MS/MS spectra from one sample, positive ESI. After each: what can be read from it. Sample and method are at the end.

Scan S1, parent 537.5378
282.2797;100% "C18H36NO+"
281.2957;30% "C18H37N2+"
299.3062;22% "C18H39N2O+"
283.2831;20%
264.2690;8% "C18H34N+"
258.1858;7%
300.3098;5%
537.5375;4% "precursor"
117.0551;3%
400.2858;2%
Best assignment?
Tentatively N-[2-(hexadecanoylamino)ethyl]hexadecanamide, CCCCCCCCCCCCCCCC(=O)NCCNC(=O)CCCCCCCCCCCCCCC or a related isomer (C34H68N2O2, [M+H]+). Likely class: Fatty Acyls. RT 352 s.
Possible structures for C34H68N2O2 [M+H]+ (probability): N-[2-(hexadecanoylamino)ethyl]hexadecanamide, CCCCCCCCCCCCCCCC(=O)NCCNC(=O)CCCCCCCCCCCCCCC, p=0.67 | none of these, p=0.33

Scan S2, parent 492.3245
363.1725;100% "C20H28O4P+"
307.1099;57% "C16H20O4P+"
251.0472;48% "C12H12O4P+"
419.2352;43% "C24H36O4P+"
364.1760;22%
57.0704;15% "C4H9+"
475.2982;14% "C28H44O4P+"
420.2386;12%
308.1133;11%
252.0506;7%
476.3012;6%
365.1786;2%
Best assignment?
[M+NH4]+ of C28H43O4P; best candidate, uncertain: bis(2,4-ditert-butylphenyl) hydrogen phosphate, CC(C)(C)c1ccc(OP(=O)(O)Oc2ccc(C(C)(C)C)cc2C(C)(C)C)c(C(C)(C)C)c1. Likely class: Organic phosphoric acids and derivatives. RT 368 s.
Possible structures for C28H43O4P [M+NH4]+ (probability): bis(2,4-ditert-butylphenyl) hydrogen phosphate, CC(C)(C)c1ccc(OP(=O)(O)Oc2ccc(C(C)(C)C)cc2C(C)(C)C)c(C(C)(C)C)c1, p=0.64 | bis(2,6-ditert-butylphenyl) hydrogen phosphate, CC(C)(C)c1cccc(C(C)(C)C)c1OP(=O)(O)Oc1c(C(C)(C)C)cccc1C(C)(C)C, p=0.04 | bis(3,5-ditert-butylphenyl) hydrogen phosphate, CC(C)(C)c1cc(OP(=O)(O)Oc2cc(C(C)(C)C)cc(C(C)(C)C)c2)cc(C(C)(C)C)c1, p=0.03 | none of these, p=0.29

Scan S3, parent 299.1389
299.1396;100% "precursor"
271.1446;16% "C16H19N2O2+"
255.1132;14% "C15H15N2O2+"
225.1029;6% "C14H13N2O+"
239.1185;6% "C15H15N2O+"
240.1261;5% "C15H16N2O+•"
212.1314;5% "C14H16N2+•"
284.1159;4% "C16H16N2O3+•"
257.1282;4%
62.0606;3% "C2H8NO+"
227.1183;3% "C14H15N2O+"
95.0858;3% "C7H11+"
272.1482;3%
253.1956;2%
254.1181;2% "C16H16NO2+"
211.1238;2% "C14H15N2+"
83.0858;2% "C6H11+"
283.1756;2%
133.0865;2%
109.1015;2% "C8H13+"
81.0703;2% "C6H9+"
133.1018;2% "C10H13+"
What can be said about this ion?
Ion formula probably C17H19N2O3+. RT 357 s.

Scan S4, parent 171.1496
171.1497;100% "precursor"
89.0712;87% "C3H9N2O+"
86.0967;80% "C5H12N+"
72.0448;55% "C3H6NO+"
132.1026;21%
83.0858;15% "C6H11+"
84.0447;14% "C4H6NO+"
130.0618;12%
130.0506;12%
112.0761;9% "C6H10NO+"
130.0869;7%
112.0398;6%
55.0548;5% "C4H7+"
114.0555;5%
149.9409;5%
72.9375;5%
70.0655;4% "C4H8N+"
114.0920;4% "C6H12NO+"
129.1027;4% "C6H13N2O+"
111.0922;3%
90.0746;3%
126.0919;2%
Annotation?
C9H19N2O+; most likely C9H18N2O as [M+H]+. No structure assigned. RT 359 s.
Possible structures for C9H18N2O [M+H]+ (probability): 3-Cyclohexyl-1,1-dimethylurea, CN(C)C(=O)NC1CCCCC1, p=0.45 | none of these, p=0.55

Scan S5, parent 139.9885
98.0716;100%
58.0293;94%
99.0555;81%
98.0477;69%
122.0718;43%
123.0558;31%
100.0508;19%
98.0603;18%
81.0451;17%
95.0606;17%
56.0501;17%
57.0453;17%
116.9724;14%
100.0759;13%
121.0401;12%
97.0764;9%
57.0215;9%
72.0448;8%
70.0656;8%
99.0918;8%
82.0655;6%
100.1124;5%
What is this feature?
Unknown. RT 359 s.

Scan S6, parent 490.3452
361.1935;100% "C21H30O3P+"
417.2563;50% "C25H38O3P+"
305.1307;36% "C17H22O3P+"
473.3187;31% "C29H46O3P+"
362.1967;24%
378.1913;16%
57.0704;16% "C4H9+"
418.2607;14%
363.1729;14%
474.3226;14%
95.0857;10% "C7H11+"
249.0682;9% "C13H14O3P+"
109.1015;9% "C8H13+"
307.1103;9%
93.0701;8% "C7H9+"
377.1881;8%
81.0701;7% "C6H9+"
123.1175;7% "C9H15+"
121.1018;7% "C9H13+"
206.0814;6%
107.0858;4% "C8H11+"
306.1342;4%
Annotation?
Ion formula probably C29H49NO3P+. Likely class: Benzene and substituted derivatives. A better scan would help confirm this. RT 358 s.
Possible structures for C29H45O3P [M+NH4]+ (probability): bis(2,4-ditert-butylphenyl) methyl phosphite, COP(Oc1ccc(C(C)(C)C)cc1C(C)(C)C)Oc1ccc(C(C)(C)C)cc1C(C)(C)C, p=0.29 | CC(C)(C)c1ccc(OP(C)(=O)Oc2ccc(C(C)(C)C)cc2C(C)(C)C)c(C(C)(C)C)c1, p=0.08 | none of these, p=0.63

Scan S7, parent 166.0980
124.0875;100% "C6H10N3+"
125.0827;37%
120.0813;16%
125.0906;16%
126.0667;10% "C5H8N3O+"
166.0979;10% "precursor"
149.0714;7% "C8H9N2O+"
150.0666;5% "C7H8N3O+"
125.0717;5% "C6H9N2O+"
83.0607;5% "C4H7N2+"
150.1030;4%
82.0529;3%
84.0447;2%
123.0796;2%
109.0764;2%
Annotation?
C8H12N3O+; most likely C8H11N3O as [M+H]+. No structure assigned. RT 363 s.
Possible structures for C8H11N3O [M+H]+ (probability): N-(2,5-dimethylpyrimidin-4-yl)acetamide, CC(=O)Nc1nc(C)ncc1C (in silico), p=0.09 | CC(=O)Nc1cnc(C)nc1C (in silico), p=0.04 | CC(=O)Nc1nc(C)cnc1C (in silico), p=0.04 | none of these, p=0.83

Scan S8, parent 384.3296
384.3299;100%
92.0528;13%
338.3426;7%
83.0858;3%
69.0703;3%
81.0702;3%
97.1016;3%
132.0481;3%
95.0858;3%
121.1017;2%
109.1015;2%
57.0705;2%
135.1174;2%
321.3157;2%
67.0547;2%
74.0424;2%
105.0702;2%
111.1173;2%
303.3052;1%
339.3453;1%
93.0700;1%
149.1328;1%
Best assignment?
Ranked ion formulas (unconfirmed): C23H46NOS+ (92% of fragment height). Small ions: 149.1328 C11H17+, 135.1174 C10H15+, 121.1017 C9H13+, 111.1173 C8H15+, 109.1015 C8H13+, 105.0702 C8H9+, 97.1016 C7H13+, 95.0858 C7H11+, 93.0700 C7H9+, 83.0858 C6H11+, 81.0702 C6H9+, 69.0703 C5H9+, 67.0547 C5H7+, 57.0705 C4H9+. RT 356 s.

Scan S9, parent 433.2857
414.3498;100%
151.0758;100% "C9H11O2+"
415.3532;64%
191.1073;34% "C12H15O2+"
150.0680;33% "C9H10O2+•"
433.2855;21% "precursor"
216.1386;16% "C14H18NO+"
152.0790;14%
416.3562;11%
231.1494;10% "C14H19N2O+"
192.1105;8%
152.0837;7%
113.0001;7%
375.2072;5% "C24H27N2O2+"
418.2581;5%
188.1077;5% "C12H14NO+"
169.0264;5%
203.1187;4% "C12H15N2O+"
377.2226;4% "C24H29N2O2+"
164.0838;4%
417.2544;4% "C27H33N2O2+"
95.0857;4%
What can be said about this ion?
Composition C28H37N2O2+; not identified further. A better scan would help confirm this. RT 349 s.

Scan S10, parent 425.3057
170.1544;100%
282.2798;75%
81.0702;57% "C6H9+"
95.0857;39% "C7H11+"
169.1703;35%
187.1812;33%
167.0708;31% "C9H11O3+"
109.1016;30% "C8H13+"
281.2958;24%
121.1017;23% "C9H13+"
85.0287;23% "C4H5O2+"
165.0915;18% "C10H13O2+"
69.0703;17% "C5H9+"
107.0859;17% "C8H11+"
283.2831;17%
149.1330;17% "C11H17+"
299.3061;17%
135.1174;17% "C10H15+"
123.1173;17% "C9H15+"
171.1577;11%
93.0702;11% "C7H9+"
151.0759;10% "C9H11O2+"
Which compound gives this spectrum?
Composition C28H41O3+; not identified further. Likely class: Prenol lipids. A better scan would help confirm this. RT 360 s.

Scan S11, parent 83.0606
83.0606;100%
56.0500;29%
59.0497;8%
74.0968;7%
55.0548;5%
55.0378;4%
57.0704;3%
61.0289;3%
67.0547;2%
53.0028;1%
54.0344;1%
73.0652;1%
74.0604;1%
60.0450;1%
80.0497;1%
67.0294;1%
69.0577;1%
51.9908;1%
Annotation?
C4H7N2+; most likely C4H6N2 as [M+H]+. No structure assigned. RT 348 s.

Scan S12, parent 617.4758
319.2250;100% "C18H32NaO3+"
321.2407;60% "C18H34NaO3+"
81.0702;42% "C6H9+"
95.0858;36% "C7H11+"
121.1016;27% "C9H13+"
617.4763;27% "precursor"
67.0547;21% "C5H7+"
109.1016;21% "C8H13+"
320.2285;20%
279.2326;20% "C18H31O2+"
107.0859;19% "C8H11+"
69.0703;18% "C5H9+"
93.0701;18% "C7H9+"
59.0497;17% "C3H7O+"
83.0858;16% "C6H11+"
133.1018;15% "C10H13+"
119.0862;14% "C9H11+"
123.1172;13% "C9H15+"
97.1015;13% "C7H13+"
135.1174;13% "C10H15+"
147.1174;13% "C11H15+"
71.0859;12% "C5H11+"
What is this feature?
Ion formula probably C36H66NaO6+. RT 350 s.

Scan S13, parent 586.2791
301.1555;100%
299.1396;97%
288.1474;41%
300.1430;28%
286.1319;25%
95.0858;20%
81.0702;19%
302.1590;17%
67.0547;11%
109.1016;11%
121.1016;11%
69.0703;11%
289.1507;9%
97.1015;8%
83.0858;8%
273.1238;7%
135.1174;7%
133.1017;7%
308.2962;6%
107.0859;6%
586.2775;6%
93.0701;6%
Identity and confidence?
Ranked ion formulas (unconfirmed): C27H44N3O9S+ (100% of fragment height). Small ions: 135.1174 C10H15+, 133.1017 C10H13+, 121.1016 C9H13+, 109.1016 C8H13+, 107.0859 C8H11+, 97.1015 C7H13+, 95.0858 C7H11+, 93.0701 C7H9+, 83.0858 C6H11+, 81.0702 C6H9+, 69.0703 C5H9+, 67.0547 C5H7+. RT 360 s.

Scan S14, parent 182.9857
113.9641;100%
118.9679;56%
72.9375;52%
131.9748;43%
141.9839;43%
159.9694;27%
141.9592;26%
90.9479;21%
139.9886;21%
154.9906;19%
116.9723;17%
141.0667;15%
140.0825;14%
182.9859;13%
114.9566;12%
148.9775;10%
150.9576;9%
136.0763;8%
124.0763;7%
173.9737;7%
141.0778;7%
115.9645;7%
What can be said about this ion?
Likely inorganic or metal-containing ion. RT 364 s.

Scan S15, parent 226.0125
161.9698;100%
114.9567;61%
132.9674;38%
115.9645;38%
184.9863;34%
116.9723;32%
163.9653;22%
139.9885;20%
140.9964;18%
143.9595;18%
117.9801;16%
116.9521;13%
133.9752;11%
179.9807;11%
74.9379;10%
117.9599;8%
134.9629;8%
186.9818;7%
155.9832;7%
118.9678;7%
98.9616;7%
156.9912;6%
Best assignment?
Likely inorganic or metal-containing ion. RT 368 s.

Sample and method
Organism: Mus musculus
MS platform: Q-Exactive
Genotype: Apoe knockout
Material: feces
Title: ApoEKO IHC mousegut
